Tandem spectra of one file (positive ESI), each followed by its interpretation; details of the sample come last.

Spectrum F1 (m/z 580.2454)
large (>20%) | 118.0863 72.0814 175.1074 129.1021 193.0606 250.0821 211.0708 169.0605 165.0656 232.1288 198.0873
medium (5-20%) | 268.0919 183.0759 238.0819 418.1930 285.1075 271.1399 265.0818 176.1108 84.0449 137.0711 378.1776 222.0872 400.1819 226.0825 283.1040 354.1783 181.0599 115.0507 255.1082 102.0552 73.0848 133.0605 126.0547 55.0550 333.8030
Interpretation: Losses from the precursor: C6H10O5 to 418.1930. Small ions: 169.0605 C7H9N2O3+, 137.0711 C7H9N2O+, 129.1021 C6H13N2O+, 126.0547 C6H8NO2+, 118.0863 C5H12NO2+, 115.0507 C4H7N2O2+, 102.0552 C4H8NO2+, 84.0449 C4H6NO+. No formula scored well. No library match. Retention time: 0.6 min.

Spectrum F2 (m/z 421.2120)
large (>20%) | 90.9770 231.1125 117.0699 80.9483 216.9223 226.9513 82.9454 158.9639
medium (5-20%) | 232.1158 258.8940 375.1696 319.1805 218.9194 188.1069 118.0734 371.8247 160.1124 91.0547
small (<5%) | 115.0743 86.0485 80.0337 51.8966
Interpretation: Composition C25H29N2O4+; not identified further. Much of the strong signal is not assigned to this ion. Retention time: 4.8 min.

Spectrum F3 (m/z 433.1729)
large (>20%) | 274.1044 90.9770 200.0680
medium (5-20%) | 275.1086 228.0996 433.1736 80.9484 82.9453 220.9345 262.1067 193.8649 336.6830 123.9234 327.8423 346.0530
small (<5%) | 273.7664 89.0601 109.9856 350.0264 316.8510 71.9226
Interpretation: Tentatively Quinaprilat, CC(NC(CCc1ccccc1)C(=O)O)C(=O)N1Cc2ccccc2CC1C(=O)O or a related isomer (C23H26N2O5, [M+Na]+). Class: Carboxylic acids and derivatives. Retention time: 3.3 min.
Structure candidates for C23H26N2O5 [M+Na]+, most likely first: Quinaprilat, CC(NC(CCc1ccccc1)C(=O)O)C(=O)N1Cc2ccccc2CC1C(=O)O: 0.67; other: 0.33
Peaks: 109.9856: C2HNNaO3+; 200.0680: C10H11NNaO2+; 228.0996: C12H15NNaO2+; 262.1067: C14H16NO4+; 274.1044: C13H17NNaO4+; 433.1736: C23H26N2NaO5+ (precursor)

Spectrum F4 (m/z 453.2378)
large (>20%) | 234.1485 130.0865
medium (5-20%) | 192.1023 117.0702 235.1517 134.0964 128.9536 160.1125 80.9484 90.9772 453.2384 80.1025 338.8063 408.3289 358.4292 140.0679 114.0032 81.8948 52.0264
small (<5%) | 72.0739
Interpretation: Likely Delapril, CCOC(=O)C(CCc1ccccc1)NC(C)C(=O)N(CC(=O)O)C1Cc2ccccc2C1 or a close isomer (C26H32N2O5, [M+H]+). Class: Carboxylic acids and derivatives. Retention time: 4.2 min.
Structure candidates for C26H32N2O5 [M+H]+, most likely first: Delapril, CCOC(=O)C(CCc1ccccc1)NC(C)C(=O)N(CC(=O)O)C1Cc2ccccc2C1: 0.42; other: 0.58
Peaks: 117.0702: C9H9+; 130.0865: C6H12NO2+; 134.0964: C9H12N+; 160.1125: C11H14N+; 192.1023: C11H14NO2+; 234.1485: C14H20NO2+; 453.2384: C26H33N2O5+ (precursor)

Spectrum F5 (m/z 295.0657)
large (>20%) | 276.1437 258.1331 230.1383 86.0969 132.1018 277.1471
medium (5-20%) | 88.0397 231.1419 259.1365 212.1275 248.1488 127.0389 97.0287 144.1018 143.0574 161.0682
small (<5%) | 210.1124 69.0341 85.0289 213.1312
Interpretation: Small ions: 127.0389 C6H7O3+, 97.0287 C5H5O2+, 88.0397 C3H6NO2+, 86.0969 C5H12N+. No formula scored well. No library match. Retention time: 0.4 min.

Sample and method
Organism or sample type: Homo sapiens
Mass spectrometer: Q Exactive
This injection: material: blood plasma
Project: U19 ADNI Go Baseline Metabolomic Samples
